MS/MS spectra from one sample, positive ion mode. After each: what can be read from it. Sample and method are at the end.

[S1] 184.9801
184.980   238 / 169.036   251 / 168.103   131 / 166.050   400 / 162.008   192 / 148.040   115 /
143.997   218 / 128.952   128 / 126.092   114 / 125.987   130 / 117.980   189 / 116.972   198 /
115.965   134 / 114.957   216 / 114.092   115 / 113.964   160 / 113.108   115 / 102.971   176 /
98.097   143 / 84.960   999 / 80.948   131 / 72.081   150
Not annotated. Elutes at 23 s.

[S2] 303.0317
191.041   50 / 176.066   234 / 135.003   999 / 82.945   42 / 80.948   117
Ranked ion formulas (unconfirmed): C9H12N4O4PS+ (58% of fragment height). Elutes at 21 s.

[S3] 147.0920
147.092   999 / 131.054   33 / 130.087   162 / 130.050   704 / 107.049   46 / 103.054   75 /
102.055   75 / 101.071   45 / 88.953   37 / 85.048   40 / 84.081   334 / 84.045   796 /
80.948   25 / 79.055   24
Fragments with one fitting formula: 103.054 C8H7+. Elutes at 32 s.

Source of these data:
Species: Homo sapiens
Acquired on: Q Exactive
Material: serum
Study: U19 T1000 Serum Untargeted Metabolomics
